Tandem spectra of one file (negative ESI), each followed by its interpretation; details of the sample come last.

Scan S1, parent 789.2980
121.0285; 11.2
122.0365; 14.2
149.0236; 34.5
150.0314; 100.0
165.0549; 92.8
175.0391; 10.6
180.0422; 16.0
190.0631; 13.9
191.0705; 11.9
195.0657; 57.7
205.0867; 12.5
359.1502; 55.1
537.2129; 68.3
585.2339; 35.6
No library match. No formula scored well. Fragments with one fitting formula: 150.0314 C6H4N3O2-, 122.0365 C5H4N3O-. CE 27.5.

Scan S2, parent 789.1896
59.0125; 2.8
81.0333; 4.7
96.9589; 6.9
109.0647; 3.3
111.0440; 3.1
125.0234; 9.8
151.0756; 31.2 = C9H11O2-
195.0657; 100.0 = C10H11O4-
196.0690; 4.8
219.0653; 2.7
257.0821; 3.0
489.1043; 2.9
641.1879; 5.7 = C32H33O14-
685.1776; 3.8
Tentative composition C36H37O20-. CE 27.5.

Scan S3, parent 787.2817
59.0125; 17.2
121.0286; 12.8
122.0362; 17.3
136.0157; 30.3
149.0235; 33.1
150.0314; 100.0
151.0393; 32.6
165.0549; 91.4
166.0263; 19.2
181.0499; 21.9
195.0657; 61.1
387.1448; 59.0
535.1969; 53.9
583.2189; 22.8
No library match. No formula scored well. Fragments with one fitting formula: 166.0263 C6H4N3O3-, 150.0314 C6H4N3O2-, 122.0362 C5H4N3O-. CE 27.5.

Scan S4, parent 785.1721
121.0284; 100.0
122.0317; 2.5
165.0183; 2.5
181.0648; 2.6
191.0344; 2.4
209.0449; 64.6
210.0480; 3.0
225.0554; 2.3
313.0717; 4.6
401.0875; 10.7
Tentative composition C40H33O17-. CE 27.5.

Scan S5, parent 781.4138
78.9578; 65.7
80.9639; 16.0
83.0491; 4.6
94.9796; 3.9
96.9684; 13.7
152.9952; 14.3 = C3H6O5P-
163.1116; 5.3
209.1177; 58.1 = C12H17O3-
223.0006; 4.5 = C6H8O7P-
225.0075; 5.3
227.1284; 5.7 = C12H19O4-
241.0115; 27.5 = C6H10O8P-
255.2328; 33.8 = C16H31O2-
781.4128; 100.0 = precursor
Tentative composition C37H66O15P-. CE 27.5.

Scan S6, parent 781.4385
59.0126; 16.5
78.9578; 27.0
80.9639; 16.4
99.0076; 13.0
181.1226; 19.8 = C11H17O2-
207.1021; 48.6 = C12H15O3-
209.1178; 23.3 = C12H17O3-
225.1128; 100.0 = C12H17O4-
241.0120; 13.0
243.1237; 12.0 = C12H19O5-
255.2324; 17.1 = C16H31O2-
277.2172; 82.5 = C18H29O2-
461.2032; 41.9 = C21H33O11-
721.4174; 23.1 = C39H61O12-
Tentative composition C41H65O14-. CE 27.5.

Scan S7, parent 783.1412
139.0028; 2.3
140.0107; 3.5
168.0057; 4.4
183.0291; 100.0 = C8H7O5-
184.0331; 3.5
335.0406; 18.0 = C15H11O9-
Likely formula C36H32O20 ([M-H]-, ion C36H31O20-). CE 27.5.

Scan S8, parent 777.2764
150.0314; 32.5 = C8H6O3-•
165.0549; 28.9 = C9H9O3-
175.0389; 10.9
195.0660; 12.8 = C10H11O4-
278.0581; 10.6 = C17H10O4-•
321.0764; 34.0 = C19H13O5-
325.0718; 26.6 = C18H13O6-
336.0999; 13.1 = C20H16O5-•
337.0727; 30.6 = C19H13O6-
339.0866; 15.3 = C19H15O6-
340.0944; 24.9 = C19H16O6-•
355.1185; 56.7 = C20H19O6-
367.1185; 100.0 = C21H19O6-
699.2498; 14.8
Tentatively COc1cc(C(O)C(CO)Oc2ccc(C(O)C(CO)Oc3c(OC)cc(C4Oc5c(OC)cc(C=CC=O)cc5C4CO)cc3OC)cc2OC)ccc1O or a related isomer (C41H46O15, [M-H]-). Likely class: 2-arylbenzofuran flavonoids. CE 27.5.
Possible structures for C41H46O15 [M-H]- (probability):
  COc1cc(C(O)C(CO)Oc2ccc(C(O)C(CO)Oc3c(OC)cc(C4Oc5c(OC)cc(C=CC=O)cc5C4CO)cc3OC)cc2OC)ccc1O (0.32)
  other (0.68)

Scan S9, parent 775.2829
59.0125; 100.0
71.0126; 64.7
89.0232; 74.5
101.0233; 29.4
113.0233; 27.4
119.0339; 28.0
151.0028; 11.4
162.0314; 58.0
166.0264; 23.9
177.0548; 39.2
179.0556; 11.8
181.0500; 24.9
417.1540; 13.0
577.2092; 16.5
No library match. No formula scored well. Fragments with one fitting formula: 166.0264 C6H4N3O3-. CE 27.5.

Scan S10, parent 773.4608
78.9578; 38.3
111.0806; 5.5
152.9950; 50.0 = C3H6O5P-
171.0058; 3.9
197.1177; 30.3 = C11H17O3-
211.1334; 5.6 = C12H19O3-
253.2172; 28.2 = C16H29O2-
291.1964; 7.5 = C18H27O3-
309.2067; 16.7 = C18H29O4-
445.1992; 4.4 = C21H34O8P-
519.2371; 4.4 = C24H40O10P-
537.2467; 100.0 = C24H42O11P-
538.2509; 9.4
773.4626; 45.1 = precursor
Tentative composition C40H70O12P-. CE 27.5.

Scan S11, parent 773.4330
71.0125; 4.6
85.0282; 5.0
96.9589; 5.2
171.1018; 12.7 = C9H15O3-
209.1177; 100.0 = C12H17O3-
210.1209; 5.4
211.1333; 9.2 = C12H19O3-
227.1283; 13.1 = C12H19O4-
229.1441; 6.8 = C12H21O4-
235.0820; 7.1 = C9H15O7-
253.0926; 17.5 = C9H17O8-
309.2067; 7.2 = C18H29O4-
327.2175; 62.1 = C18H31O5-
328.2209; 5.1
Tentative composition C39H65O15-. CE 27.5.

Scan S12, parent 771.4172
59.0126; 20.2
71.0125; 41.3
96.9590; 16.3
163.1121; 17.4 = C11H15O-
171.1018; 100.0 = C9H15O3-
197.1171; 17.5
201.1125; 47.2 = C10H17O4-
207.1019; 40.3 = C12H15O3-
209.1176; 50.0 = C12H17O3-
211.1331; 15.0
225.1127; 68.1 = C12H17O4-
253.0925; 31.3 = C9H17O8-
291.1965; 54.6 = C18H27O3-
309.2070; 99.3 = C18H29O4-
Tentative composition C39H63O15-. CE 27.5.

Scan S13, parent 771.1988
125.0231; 7.1
151.0025; 9.9
169.0134; 8.1 = C7H5O5-
243.0302; 4.3 = C13H7O5-
271.0245; 66.8
272.0283; 4.6
299.0195; 100.0
300.0267; 38.2
301.0356; 48.4 = C15H9O7-
462.0791; 13.6
463.0851; 7.4
609.1457; 41.7 = C27H29O16-
610.1488; 5.8
771.1992; 59.4 = precursor
Tentatively Quercetin 3-galactoside-7-neohesperidoside, CC1OC(OC2C(Oc3cc(O)c4c(=O)c(OC5OC(CO)C(O)C(O)C5O)c(-c5ccc(O)c(O)c5)oc4c3)OC(CO)C(O)C2O)C(O)C(O)C1O or a related isomer (C33H40O21, [M-H]-). Likely class: Flavonoids. CE 27.5.
Possible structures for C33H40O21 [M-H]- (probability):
  CC1OC(Oc2c(-c3ccc(O)c(O)c3)oc3cc(OC4OC(CO)C(O)C(O)C4O)cc(O)c3c2=O)C(OC2OC(CO)C(O)C(O)C2O)C(O)C1O (0.20)
  CC1OC(OC2C(Oc3c(-c4ccc(O)c(O)c4)oc4cc(OC5OC(CO)C(O)C(O)C5O)cc(O)c4c3=O)OC(CO)C(O)C2O)C(O)C(O)C1O (0.15)
  Quercetin 3-galactoside-7-neohesperidoside, CC1OC(OC2C(Oc3cc(O)c4c(=O)c(OC5OC(CO)C(O)C(O)C5O)c(-c5ccc(O)c(O)c5)oc4c3)OC(CO)C(O)C2O)C(O)C(O)C1O (0.13)
  quercetin 3-rutinoside-7-galactoside, CC1OC(OCC2OC(Oc3c(-c4ccc(O)c(O)c4)oc4cc(OC5OC(CO)C(O)C(O)C5O)cc(O)c4c3=O)C(O)C(O)C2O)C(O)C(O)C1O (0.12)
  other (0.40)

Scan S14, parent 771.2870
136.0156; 42.0
151.0028; 8.1
151.0391; 57.4
166.0262; 29.1
181.0499; 44.0 = C9H9O4-
221.0812; 9.0 = C12H13O4-
342.1102; 7.0
357.0967; 13.9
357.1348; 33.0 = C20H21O6-
372.1206; 14.5 = C20H20O7-•
387.1448; 100.0 = C21H23O7-
388.1487; 8.6
537.2123; 11.0 = C30H33O9-
567.2235; 40.2 = C31H35O10-
Likely formula C39H48O16 ([M-H]-, ion C39H47O16-). CE 27.5.

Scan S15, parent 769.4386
59.0125; 10.8
71.0125; 11.6
85.0282; 11.2
171.1020; 38.1 = C9H15O3-
195.1387; 9.9 = C12H19O2-
197.1179; 9.4 = C11H17O3-
209.1180; 12.5 = C12H17O3-
211.1333; 14.3 = C12H19O3-
223.1336; 89.1 = C13H19O3-
235.0819; 11.6 = C9H15O7-
253.0927; 27.6 = C9H17O8-
309.2069; 16.1 = C18H29O4-
327.2177; 100.0 = C18H31O5-
459.2247; 10.2 = C22H35O10-
Tentatively the lipid MGDG 31:5;O4 (C40H66O14, [M-H]-). CE 27.5.

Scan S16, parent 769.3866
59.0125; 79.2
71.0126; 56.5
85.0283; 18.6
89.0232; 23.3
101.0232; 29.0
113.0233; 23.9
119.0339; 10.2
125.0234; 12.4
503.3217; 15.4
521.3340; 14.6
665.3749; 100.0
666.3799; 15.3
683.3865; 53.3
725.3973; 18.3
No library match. No formula scored well. Neutral losses: CO2 to 725.3973, C3H2O3 to 683.3865. CE 27.5.

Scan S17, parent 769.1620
57.0331; 5.3
83.0125; 3.2
125.0233; 53.1
149.0235; 4.3 = C8H5O3-
151.0029; 15.6
152.0112; 3.8
178.9983; 9.5
193.0134; 3.8
259.0611; 49.2 = C14H11O5-
260.0635; 3.6
269.0457; 41.6 = C15H9O5-
287.0561; 30.5 = C15H11O6-
449.1087; 100.0 = C21H21O11-
450.1124; 10.0
Tentative composition C36H33O19-. CE 27.5.

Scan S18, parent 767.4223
59.0125; 14.3
71.0126; 11.7
88.9868; 18.0
97.0284; 11.0
209.1175; 11.0 = C12H17O3-
221.1179; 67.9 = C13H17O3-
223.1336; 39.7 = C13H19O3-
239.1285; 100.0 = C13H19O4-
253.0927; 25.1 = C9H17O8-
289.1808; 15.5 = C18H25O3-
291.1968; 42.8 = C18H27O3-
309.2069; 60.2 = C18H29O4-
315.1244; 13.3 = C18H19O5-
475.2189; 14.5 = C22H35O11-
Tentative composition C40H63O14-. CE 27.5.

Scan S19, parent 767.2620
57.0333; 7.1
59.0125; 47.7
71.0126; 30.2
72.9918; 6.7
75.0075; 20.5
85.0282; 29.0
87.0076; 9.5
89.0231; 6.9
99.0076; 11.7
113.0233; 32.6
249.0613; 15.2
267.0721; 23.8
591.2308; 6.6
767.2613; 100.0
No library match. No formula scored well. Neutral losses: C6H8O6 to 591.2308. CE 27.5.

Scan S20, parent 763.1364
125.0234; 100.0
169.0135; 76.9 = C7H5O5-
187.0395; 31.7 = C11H7O3-
188.0470; 45.7 = C11H8O3-•
215.0349; 10.1 = C12H7O4-
216.0423; 33.5 = C12H8O4-•
229.0869; 11.4 = C14H13O3-
239.0713; 12.6 = C15H11O3-
257.0816; 73.8 = C15H13O4-
301.0724; 15.3 = C16H13O6-
445.1118; 11.9
571.1458; 26.5 = C28H27O13-
615.1356; 45.2 = C29H27O15-
659.1250; 17.6 = C30H27O17-
Likely formula C33H32O21 ([M-H]-, ion C33H31O21-). CE 27.5.

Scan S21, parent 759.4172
59.0124; 9.2
61.9870; 3.9
71.0124; 4.5
171.1019; 100.0 = C9H15O3-
197.1178; 13.6 = C11H17O3-
209.1181; 16.3 = C12H17O3-
210.1213; 4.7
235.0819; 6.3 = C9H15O7-
253.0938; 11.8 = C9H17O8-
291.1966; 14.2 = C18H27O3-
295.2279; 9.2 = C18H31O3-
309.2071; 33.0 = C18H29O4-
311.2230; 4.3 = C18H31O4-
312.2275; 3.9
Tentative composition C38H63O15-. CE 27.5.

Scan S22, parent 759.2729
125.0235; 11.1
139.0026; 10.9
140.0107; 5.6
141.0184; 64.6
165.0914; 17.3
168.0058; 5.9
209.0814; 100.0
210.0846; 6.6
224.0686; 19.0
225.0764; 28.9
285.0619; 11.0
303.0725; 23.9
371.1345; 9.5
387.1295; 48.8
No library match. Ranked ion formulas (unconfirmed): C35H43N4O15- (93% of fragment height). CE 27.5.

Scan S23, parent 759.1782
59.0126; 14.7
121.0283; 3.8
150.0313; 3.9
151.0029; 10.3
177.0912; 3.8
178.9976; 7.3
243.0296; 6.4 = C13H7O5-
255.0298; 18.4
271.0248; 32.6
300.0275; 71.5 = C15H8O7-•
301.0349; 68.7 = C15H9O7-
302.0383; 6.0
433.0773; 100.0 = C20H17O11-
434.0817; 10.2
Likely formula C35H36O19 ([M-H]-, ion C35H35O19-). Likely class: Flavonoids. CE 27.5.

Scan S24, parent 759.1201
125.0234; 100.0
137.0235; 26.5
163.0027; 27.1
169.0134; 37.2 = C7H5O5-
175.0029; 23.4
177.0188; 38.1 = C9H5O4-
191.0343; 20.2 = C10H7O4-
301.0355; 68.8 = C15H9O7-
305.0667; 22.4 = C15H13O7-
427.0659; 26.8
439.0669; 20.3 = C22H15O10-
481.0785; 23.1 = C24H17O11-
519.1507; 18.6
607.1102; 40.5 = C30H23O14-
Likely formula C37H28O18 ([M-H]-, ion C37H27O18-). CE 27.5.
Possible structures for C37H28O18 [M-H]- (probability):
  O=C(OC1Cc2c(O)cc3c(c2OC1c1cc(O)c(O)c(O)c1)C1c2c(O)cc(O)cc2OC(c2cc(O)c(O)c(O)c2)(O3)C1O)c1cc(O)c(O)c(O)c1 (0.15)
  Theacitrin A, O=C1C(O)=CC2(C3Oc4cc(O)cc(O)c4CC3OC(=O)c3cc(O)c(O)c(O)c3)C(=C1O)C(=O)C1(O)C(=O)C=C(C3Oc4cc(O)cc(O)c4CC3O)C12 (0.03)
  other (0.82)

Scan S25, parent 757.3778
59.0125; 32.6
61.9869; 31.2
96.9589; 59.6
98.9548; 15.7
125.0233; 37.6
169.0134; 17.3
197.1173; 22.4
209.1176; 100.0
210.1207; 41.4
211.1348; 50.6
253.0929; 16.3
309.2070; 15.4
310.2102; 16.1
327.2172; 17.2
Tentative composition C35H62ClO15-. CE 27.5.

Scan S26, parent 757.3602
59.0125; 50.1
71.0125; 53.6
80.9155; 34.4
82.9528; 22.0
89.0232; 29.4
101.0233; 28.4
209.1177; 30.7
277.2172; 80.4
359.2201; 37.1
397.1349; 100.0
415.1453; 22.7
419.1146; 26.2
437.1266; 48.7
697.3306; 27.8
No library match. Ranked ion formulas (unconfirmed): C45H49N4O7- (87% of fragment height). CE 27.5.

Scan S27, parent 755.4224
59.0125; 8.8
71.0125; 9.0
165.1276; 10.4 = C11H17O-
171.1018; 10.3 = C9H15O3-
183.1384; 100.0 = C11H19O2-
197.1177; 22.2 = C11H17O3-
209.1178; 25.5 = C12H17O3-
210.1212; 8.4
227.1284; 12.3 = C12H19O4-
253.0929; 11.6 = C9H17O8-
291.1965; 13.6 = C18H27O3-
293.2127; 8.9 = C18H29O3-
309.2070; 21.4 = C18H29O4-
755.4226; 65.5 = precursor
Tentative composition C39H63O14-. CE 27.5.

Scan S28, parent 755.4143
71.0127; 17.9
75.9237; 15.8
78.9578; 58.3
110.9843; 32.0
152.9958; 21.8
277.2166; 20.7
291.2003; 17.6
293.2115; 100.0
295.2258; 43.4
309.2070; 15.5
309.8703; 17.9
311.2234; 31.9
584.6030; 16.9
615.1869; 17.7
Tentative composition C39H64O12P-. CE 27.5.

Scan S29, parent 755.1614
57.0333; 13.9
125.0234; 100.0
137.0233; 15.1
151.0394; 11.2 = C8H7O3-
161.0234; 19.1
175.0392; 18.6 = C10H7O3-
177.0185; 82.2 = C9H5O4-
217.0502; 8.7 = C12H9O4-
243.0296; 16.3 = C13H7O5-
255.0295; 13.0
261.0404; 8.2 = C13H9O6-
287.0562; 12.7 = C15H11O6-
305.0667; 17.6 = C15H13O7-
423.0721; 64.8 = C22H15O9-
Likely formula C39H32O16 ([M-H]-, ion C39H31O16-). CE 27.5.

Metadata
Source given for the study: Indigofera bungeana
Instrument: Q Exactive
Project: Reference metabolome of Indigofera bungeana, several tissues, redundant spectra removed
